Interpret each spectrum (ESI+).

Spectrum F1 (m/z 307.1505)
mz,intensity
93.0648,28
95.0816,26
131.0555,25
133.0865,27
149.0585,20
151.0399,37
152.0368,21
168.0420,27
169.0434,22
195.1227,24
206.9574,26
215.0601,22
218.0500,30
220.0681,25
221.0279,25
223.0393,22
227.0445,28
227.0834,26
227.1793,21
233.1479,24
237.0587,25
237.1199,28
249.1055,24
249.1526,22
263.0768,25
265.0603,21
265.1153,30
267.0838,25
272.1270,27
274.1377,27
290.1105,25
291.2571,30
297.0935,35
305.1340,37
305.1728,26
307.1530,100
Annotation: Tentative composition C15H24NaO5+. This spectrum alone may not be enough to confirm it. Much of the strong signal is not assigned to this ion. Elutes at 1.2 min.

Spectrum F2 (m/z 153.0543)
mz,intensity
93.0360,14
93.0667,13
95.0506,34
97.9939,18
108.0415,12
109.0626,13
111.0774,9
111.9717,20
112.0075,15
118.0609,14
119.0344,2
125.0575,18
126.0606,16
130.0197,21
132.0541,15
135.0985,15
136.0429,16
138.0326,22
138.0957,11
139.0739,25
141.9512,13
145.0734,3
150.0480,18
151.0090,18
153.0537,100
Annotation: Likely formula C8H8O3 ([M+H]+, ion C8H9O3+). Much of the strong signal is not assigned to this ion. Elutes at 1.2 min.

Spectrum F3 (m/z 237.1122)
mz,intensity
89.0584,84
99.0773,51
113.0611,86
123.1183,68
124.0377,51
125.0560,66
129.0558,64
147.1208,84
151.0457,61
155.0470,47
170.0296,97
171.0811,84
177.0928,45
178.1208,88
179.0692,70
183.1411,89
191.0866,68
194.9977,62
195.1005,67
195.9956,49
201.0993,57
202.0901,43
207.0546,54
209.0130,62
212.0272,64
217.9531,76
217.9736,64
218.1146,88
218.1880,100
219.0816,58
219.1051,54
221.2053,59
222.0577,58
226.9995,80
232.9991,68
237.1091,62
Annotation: Precursor loses C2H2O to 195.1005. Elutes at 1.3 min.

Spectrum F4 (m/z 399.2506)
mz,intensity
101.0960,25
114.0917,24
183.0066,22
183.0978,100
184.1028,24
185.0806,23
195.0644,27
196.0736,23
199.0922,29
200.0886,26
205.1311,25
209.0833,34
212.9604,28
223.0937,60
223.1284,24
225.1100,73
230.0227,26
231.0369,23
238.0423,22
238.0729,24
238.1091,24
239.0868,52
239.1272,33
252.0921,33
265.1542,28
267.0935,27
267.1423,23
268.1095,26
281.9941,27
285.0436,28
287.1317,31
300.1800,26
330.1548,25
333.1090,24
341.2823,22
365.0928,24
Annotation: Small ions: 114.0917 C6H12NO+. Elutes at 1.6 min.

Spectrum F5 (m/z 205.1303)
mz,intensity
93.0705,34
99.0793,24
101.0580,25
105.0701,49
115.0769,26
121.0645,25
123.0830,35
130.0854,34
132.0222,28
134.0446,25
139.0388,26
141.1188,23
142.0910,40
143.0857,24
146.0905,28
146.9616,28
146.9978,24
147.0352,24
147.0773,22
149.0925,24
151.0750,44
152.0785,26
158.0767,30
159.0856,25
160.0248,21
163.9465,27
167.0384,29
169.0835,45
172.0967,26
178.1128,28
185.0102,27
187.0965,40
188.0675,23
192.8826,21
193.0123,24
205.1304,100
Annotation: Small ions: 93.0705 C7H9+. Elutes at 1.7 min.

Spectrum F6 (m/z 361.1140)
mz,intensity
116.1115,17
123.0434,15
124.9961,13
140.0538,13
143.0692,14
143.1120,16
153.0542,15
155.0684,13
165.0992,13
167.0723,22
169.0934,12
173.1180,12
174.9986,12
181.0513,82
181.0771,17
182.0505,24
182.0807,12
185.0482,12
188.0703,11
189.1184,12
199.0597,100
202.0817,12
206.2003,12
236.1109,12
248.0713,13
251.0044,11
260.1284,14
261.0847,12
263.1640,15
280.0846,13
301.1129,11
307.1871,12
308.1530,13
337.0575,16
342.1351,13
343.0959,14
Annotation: Tentative composition C15H21O10+. A better scan would help confirm this. Much of the strong signal is not assigned to this ion. Elutes at 2.1 min.

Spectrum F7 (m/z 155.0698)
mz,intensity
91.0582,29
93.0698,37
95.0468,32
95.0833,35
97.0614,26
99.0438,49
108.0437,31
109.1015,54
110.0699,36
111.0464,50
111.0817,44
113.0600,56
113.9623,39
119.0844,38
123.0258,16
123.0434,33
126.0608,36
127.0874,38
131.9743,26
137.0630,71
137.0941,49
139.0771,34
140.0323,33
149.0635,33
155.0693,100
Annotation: Tentative composition C8H11O3+. Another ion of the same compound would help confirm this. Elutes at 2.1 min.

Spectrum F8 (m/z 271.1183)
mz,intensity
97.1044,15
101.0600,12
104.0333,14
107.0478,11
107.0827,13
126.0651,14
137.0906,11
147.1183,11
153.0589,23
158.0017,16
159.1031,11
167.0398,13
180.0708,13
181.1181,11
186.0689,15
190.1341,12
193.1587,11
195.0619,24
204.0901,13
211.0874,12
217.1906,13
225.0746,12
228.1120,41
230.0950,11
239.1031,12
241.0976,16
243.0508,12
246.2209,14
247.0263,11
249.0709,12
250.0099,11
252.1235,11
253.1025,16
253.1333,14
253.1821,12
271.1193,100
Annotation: Precursor loses HNCO to 228.1120. Elutes at 2.2 min.

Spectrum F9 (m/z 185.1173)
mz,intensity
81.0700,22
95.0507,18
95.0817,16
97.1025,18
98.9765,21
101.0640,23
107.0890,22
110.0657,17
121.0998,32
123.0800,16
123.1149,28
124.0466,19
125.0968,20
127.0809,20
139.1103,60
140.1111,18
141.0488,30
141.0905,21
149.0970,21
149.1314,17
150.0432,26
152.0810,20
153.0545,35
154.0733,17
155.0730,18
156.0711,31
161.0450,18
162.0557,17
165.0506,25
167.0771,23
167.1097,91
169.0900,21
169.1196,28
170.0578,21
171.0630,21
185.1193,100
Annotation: Precursor loses 2 H2O to 149.0970, C2H4O2 to 125.0968. Small ions: 125.0968 C8H13O+, 81.0700 C6H9+. Elutes at 2.9 min.

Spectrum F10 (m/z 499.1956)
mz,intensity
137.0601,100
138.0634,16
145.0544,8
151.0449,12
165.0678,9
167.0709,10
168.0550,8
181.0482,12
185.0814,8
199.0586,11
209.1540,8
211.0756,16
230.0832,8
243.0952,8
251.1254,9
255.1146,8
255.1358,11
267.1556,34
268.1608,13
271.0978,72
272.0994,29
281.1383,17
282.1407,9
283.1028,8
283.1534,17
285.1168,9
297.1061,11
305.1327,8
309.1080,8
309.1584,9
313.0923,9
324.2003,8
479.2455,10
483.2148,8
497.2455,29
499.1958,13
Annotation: Tentative composition C27H31O9+. A better scan would help confirm this. Estimated probability 0.78. Elutes at 3.0 min.
Assigned peaks: 499.1958 precursor; 313.0923 C14H17O8+; 305.1327 C24H17+; 285.1168 C10H21O9+; 283.1534 C15H23O5+; 283.1028 C10H19O9+; 281.1383 C15H21O5+; 271.0978 C16H15O4+; 211.0756 C14H11O2+; 209.1540 C13H21O2+; 185.0814 C9H13O4+; 167.0709 C9H11O3+; 137.0601 C8H9O2+

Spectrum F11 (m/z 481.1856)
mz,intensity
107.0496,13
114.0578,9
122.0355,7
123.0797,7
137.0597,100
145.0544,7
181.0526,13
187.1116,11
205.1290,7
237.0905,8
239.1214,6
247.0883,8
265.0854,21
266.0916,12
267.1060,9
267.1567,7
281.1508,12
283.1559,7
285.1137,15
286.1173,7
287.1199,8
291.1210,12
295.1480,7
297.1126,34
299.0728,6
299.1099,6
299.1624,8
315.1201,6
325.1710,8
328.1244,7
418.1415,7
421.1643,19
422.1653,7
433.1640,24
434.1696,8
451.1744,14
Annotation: Precursor loses CH2O to 451.1744, C2H4O2 to 421.1643. Small ions: 107.0496 C7H7O+. Elutes at 3.4 min.

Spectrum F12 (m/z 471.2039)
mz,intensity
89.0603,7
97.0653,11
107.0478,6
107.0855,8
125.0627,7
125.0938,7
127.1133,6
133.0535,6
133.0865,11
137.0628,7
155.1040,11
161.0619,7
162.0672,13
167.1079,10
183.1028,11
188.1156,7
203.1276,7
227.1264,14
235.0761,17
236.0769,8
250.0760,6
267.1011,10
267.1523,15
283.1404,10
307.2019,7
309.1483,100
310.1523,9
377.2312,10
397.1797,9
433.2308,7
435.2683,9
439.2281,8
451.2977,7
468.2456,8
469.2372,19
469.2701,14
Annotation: Tentative composition C26H31O8+. A better scan would help confirm this. Estimated probability 0.77. Elutes at 4.2 min.
Assigned peaks: 309.1483 C20H21O3+; 283.1404 C11H23O8+; 267.1011 C17H15O3+; 235.0761 C16H11O2+; 227.1264 C12H19O4+; 203.1276 C10H19O4+; 183.1028 C10H15O3+; 162.0672 C10H10O2+•; 133.0865 C6H13O3+; 107.0855 C8H11+; 97.0653 C6H9O+; 89.0603 C4H9O2+

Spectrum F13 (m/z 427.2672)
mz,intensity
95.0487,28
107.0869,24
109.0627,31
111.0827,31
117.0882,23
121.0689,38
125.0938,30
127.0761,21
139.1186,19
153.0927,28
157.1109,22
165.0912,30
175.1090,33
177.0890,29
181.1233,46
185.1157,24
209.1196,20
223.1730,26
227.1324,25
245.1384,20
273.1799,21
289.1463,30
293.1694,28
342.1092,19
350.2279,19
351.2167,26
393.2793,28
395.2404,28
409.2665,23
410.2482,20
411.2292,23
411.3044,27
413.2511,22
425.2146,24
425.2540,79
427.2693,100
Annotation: Precursor loses CH4O to 395.2404, H2S to 393.2793. Small ions: 127.0761 C7H11O2+. Elutes at 4.2 min.

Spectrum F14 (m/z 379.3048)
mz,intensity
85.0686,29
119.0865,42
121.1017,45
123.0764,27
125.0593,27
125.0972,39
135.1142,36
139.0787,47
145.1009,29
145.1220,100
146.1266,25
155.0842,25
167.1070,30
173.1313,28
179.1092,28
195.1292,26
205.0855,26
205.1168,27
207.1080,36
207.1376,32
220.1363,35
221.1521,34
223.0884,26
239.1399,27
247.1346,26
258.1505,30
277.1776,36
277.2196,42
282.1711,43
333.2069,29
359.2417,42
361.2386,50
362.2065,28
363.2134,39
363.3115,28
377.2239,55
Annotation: Tentative composition C20H43O6+. A better scan would help confirm this. Much of the strong signal is not assigned to this ion. Elutes at 4.3 min.

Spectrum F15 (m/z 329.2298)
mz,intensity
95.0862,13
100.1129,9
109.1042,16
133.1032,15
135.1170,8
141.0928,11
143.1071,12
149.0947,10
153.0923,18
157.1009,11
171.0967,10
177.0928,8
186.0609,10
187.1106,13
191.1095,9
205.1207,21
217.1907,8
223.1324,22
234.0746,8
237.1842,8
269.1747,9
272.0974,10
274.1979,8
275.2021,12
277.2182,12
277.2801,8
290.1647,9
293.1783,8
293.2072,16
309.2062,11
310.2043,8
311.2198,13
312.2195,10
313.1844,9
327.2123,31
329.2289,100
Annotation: Precursor loses H2O to 311.2198, 2 H2O to 293.2072. Small ions: 157.1009 C12H13+, 135.1170 C10H15+, 100.1129 C6H14N+, 95.0862 C7H11+. Elutes at 4.4 min.

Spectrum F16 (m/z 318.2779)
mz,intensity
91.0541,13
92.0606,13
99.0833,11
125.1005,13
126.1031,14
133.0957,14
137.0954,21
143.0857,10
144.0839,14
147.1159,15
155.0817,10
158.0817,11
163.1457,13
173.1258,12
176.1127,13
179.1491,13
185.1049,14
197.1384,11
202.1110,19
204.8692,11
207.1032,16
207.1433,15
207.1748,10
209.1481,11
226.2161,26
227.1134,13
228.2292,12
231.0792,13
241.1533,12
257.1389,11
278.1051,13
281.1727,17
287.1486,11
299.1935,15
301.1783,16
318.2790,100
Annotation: Tentative composition C21H36NO+. A better scan would help confirm this. Much of the strong signal is not assigned to this ion. Elutes at 4.5 min.

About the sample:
Listed for the study as a whole: Homo sapiens, environmental samples
Mass spectrometer: maXis
Preparation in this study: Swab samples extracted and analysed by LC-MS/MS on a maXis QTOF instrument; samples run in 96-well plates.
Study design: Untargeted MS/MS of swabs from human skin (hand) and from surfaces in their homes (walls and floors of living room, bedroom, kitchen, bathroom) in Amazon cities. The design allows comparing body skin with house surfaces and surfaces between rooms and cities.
Material: house floor surface
Dataset: Amazon skin and environmental samples
Tags: Amazon, skin, environment
